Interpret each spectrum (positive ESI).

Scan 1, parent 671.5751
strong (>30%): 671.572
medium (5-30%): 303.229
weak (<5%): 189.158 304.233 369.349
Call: Tentatively the lipid CE 18:2 (C45H76O2, [M+Na]+).
Fragment ions: 671.572 precursor | 303.229 C18H32NaO2+

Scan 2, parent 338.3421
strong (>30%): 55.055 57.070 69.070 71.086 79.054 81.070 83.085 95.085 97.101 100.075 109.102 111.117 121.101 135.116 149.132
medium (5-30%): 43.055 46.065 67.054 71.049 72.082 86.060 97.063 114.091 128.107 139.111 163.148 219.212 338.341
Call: Tentatively the lipid FA 22:1 amide (C22H43NO, [M+H]+).
Fragment ions: 338.341 precursor | 163.148 C12H19+ | 149.132 C11H17+ | 139.111 C9H15O+ | 135.116 C10H15+ | 128.107 C7H14NO+ | 121.101 C9H13+ | 114.091 C6H12NO+ | 111.117 C8H15+ | 109.102 C8H13+ | 100.075 C5H10NO+ | 97.101 C7H13+ | 95.085 C7H11+ | 86.060 C4H8NO+ | 83.085 C6H11+ | 81.070 C6H9+ | 79.054 C6H7+ | 72.082 C4H10N+ | 71.086 C5H11+ | 71.049 C4H7O+ | 69.070 C5H9+ | 67.054 C5H7+ | 57.070 C4H9+ | 55.055 C4H7+ | 46.065 C2H8N+ | 43.055 C3H7+

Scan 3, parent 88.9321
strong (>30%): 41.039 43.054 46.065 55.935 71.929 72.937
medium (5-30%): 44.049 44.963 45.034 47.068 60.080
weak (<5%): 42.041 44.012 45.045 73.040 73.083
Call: Reads as iron adduct ion (FeHO2+).

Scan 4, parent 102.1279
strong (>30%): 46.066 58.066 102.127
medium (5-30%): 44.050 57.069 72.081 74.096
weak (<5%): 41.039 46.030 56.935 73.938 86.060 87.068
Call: Likely Triethylamine, CCN(CC)CC (C6H15N, [M+H]+). Likely class: Organonitrogen compounds.
Fragment ions: 102.127 precursor | 74.096 C4H12N+ (loss of C2H4) | 72.081 C4H10N+ (loss of C2H6) | 58.066 C3H8N+ (loss of C3H8) | 57.069 C4H9+ (loss of C2H7N) | 46.066 C2H8N+ (loss of C4H8) | 44.050 C2H6N+ (loss of C4H10) | 41.039 C3H5+ (loss of C3H11N)
Ranked candidates for C6H15N [M+H]+: Triethylamine, CCN(CC)CC (80%) | something else (20%)

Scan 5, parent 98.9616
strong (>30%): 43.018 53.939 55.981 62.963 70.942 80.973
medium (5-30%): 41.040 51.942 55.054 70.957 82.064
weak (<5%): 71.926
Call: Likely inorganic or metal-containing ion.

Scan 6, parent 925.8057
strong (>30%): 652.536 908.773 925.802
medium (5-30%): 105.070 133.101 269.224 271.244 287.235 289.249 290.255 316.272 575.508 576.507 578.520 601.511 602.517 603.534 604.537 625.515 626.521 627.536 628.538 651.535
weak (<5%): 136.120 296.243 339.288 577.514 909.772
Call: By mass alone: 133.101 C10H13+, 105.070 C8H9+.

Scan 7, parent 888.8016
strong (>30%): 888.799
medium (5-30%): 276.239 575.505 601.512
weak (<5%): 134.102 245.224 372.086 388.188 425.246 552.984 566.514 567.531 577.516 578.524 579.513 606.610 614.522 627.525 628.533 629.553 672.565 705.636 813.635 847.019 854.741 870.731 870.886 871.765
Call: The ion is C56H106NO6+.

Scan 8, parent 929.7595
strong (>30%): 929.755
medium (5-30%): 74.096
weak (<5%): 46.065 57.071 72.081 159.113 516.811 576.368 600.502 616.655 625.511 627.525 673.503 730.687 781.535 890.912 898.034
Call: By mass alone: 74.096 C4H12N+, 72.081 C4H10N+, 46.065 C2H8N+.

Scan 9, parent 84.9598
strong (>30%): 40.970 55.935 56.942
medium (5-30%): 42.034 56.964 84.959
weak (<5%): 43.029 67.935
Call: Likely inorganic or metal-containing ion.

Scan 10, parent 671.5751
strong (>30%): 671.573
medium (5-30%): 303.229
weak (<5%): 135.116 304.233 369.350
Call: Tentatively the lipid CE 18:2 (C45H76O2, [M+Na]+).
Fragment ions: 671.573 precursor | 369.350 C27H45+ | 303.229 C18H32NaO2+

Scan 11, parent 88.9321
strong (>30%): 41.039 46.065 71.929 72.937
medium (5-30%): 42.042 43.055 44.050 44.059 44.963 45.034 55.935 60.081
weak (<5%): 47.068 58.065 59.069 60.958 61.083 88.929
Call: Reads as iron adduct ion (FeHO2+).

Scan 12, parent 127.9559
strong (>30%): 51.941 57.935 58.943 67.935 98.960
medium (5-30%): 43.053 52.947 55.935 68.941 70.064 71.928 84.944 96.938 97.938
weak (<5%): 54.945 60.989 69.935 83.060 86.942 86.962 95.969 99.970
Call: Likely inorganic or metal-containing ion.

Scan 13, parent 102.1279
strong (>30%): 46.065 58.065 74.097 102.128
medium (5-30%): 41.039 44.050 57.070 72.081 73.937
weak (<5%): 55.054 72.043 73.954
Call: Likely Triethylamine, CCN(CC)CC (C6H15N, [M+H]+). Likely class: Organonitrogen compounds.
Fragment ions: 102.128 precursor | 74.097 C4H12N+ (loss of C2H4) | 72.081 C4H10N+ (loss of C2H6) | 58.065 C3H8N+ (loss of C3H8) | 57.070 C4H9+ (loss of C2H7N) | 46.065 C2H8N+ (loss of C4H8) | 44.050 C2H6N+ (loss of C4H10) | 41.039 C3H5+ (loss of C3H11N)
Ranked candidates for C6H15N [M+H]+: Triethylamine, CCN(CC)CC (80%) | something else (20%)

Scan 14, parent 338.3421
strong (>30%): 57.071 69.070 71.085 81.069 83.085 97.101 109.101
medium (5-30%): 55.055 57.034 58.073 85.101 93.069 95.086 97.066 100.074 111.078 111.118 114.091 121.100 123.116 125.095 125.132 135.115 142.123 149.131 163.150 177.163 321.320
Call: Ion C22H44NO+, likely [M+H]+ of C22H43NO; structure open.
Fragment ions: 177.163 C13H21+ | 142.123 C8H16NO+ | 125.132 C9H17+ | 125.095 C8H13O+ | 123.116 C9H15+ | 121.100 C9H13+ | 114.091 C6H12NO+ | 111.118 C8H15+ | 109.101 C8H13+ | 97.101 C7H13+ | 95.086 C7H11+ | 93.069 C7H9+ | 85.101 C6H13+ | 83.085 C6H11+ | 81.069 C6H9+ | 71.085 C5H11+ | 69.070 C5H9+ | 57.071 C4H9+ | 57.034 C3H5O+

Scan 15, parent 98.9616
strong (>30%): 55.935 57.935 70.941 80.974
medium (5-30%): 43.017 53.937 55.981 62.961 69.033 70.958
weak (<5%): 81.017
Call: Likely inorganic or metal-containing ion.

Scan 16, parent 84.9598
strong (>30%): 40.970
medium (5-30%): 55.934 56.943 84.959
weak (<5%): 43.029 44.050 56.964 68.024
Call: Likely inorganic or metal-containing ion.

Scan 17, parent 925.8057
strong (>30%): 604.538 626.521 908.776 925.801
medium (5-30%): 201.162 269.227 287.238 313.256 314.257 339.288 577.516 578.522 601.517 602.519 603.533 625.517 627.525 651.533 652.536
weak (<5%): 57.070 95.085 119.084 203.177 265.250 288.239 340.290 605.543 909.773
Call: Precursor loses NH3 to 908.776. By mass alone: 95.085 C7H11+, 57.070 C4H9+.

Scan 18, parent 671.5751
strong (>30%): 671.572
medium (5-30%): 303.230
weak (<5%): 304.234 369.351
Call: Tentatively the lipid CE 18:2 (C45H76O2, [M+Na]+).
Fragment ions: 671.572 precursor | 369.351 C27H45+ | 303.230 C18H32NaO2+

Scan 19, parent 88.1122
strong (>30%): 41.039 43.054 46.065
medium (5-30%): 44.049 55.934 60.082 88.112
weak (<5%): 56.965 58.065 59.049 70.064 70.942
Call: Ion C5H14N+, likely [M+H]+ of C5H13N; structure open. Likely class: Organonitrogen compounds.
Fragment ions: 88.112 precursor | 60.082 C3H10N+ (loss of C2H4) | 46.065 C2H8N+ (loss of C3H6) | 44.049 C2H6N+ (loss of C3H8) | 43.054 C3H7+ (loss of C2H7N) | 41.039 C3H5+ (loss of C2H9N)
Ranked candidates for C5H13N [M+H]+: N-ethylpropan-1-amine, CCCNCC (16%) | N,N-dimethylpropan-1-amine, CCCN(C)C (8%) | N-ethylpropan-2-amine, CCNC(C)C (4%) | methanidyl-methyl-propan-2-ylazanium, [CH2-][NH+](C)C(C)C (3%) | something else (69%)

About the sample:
Organism: Homo sapiens
Instrument: 6545 Q-TOF LC/MS
Dose: 40 uL injection
Title: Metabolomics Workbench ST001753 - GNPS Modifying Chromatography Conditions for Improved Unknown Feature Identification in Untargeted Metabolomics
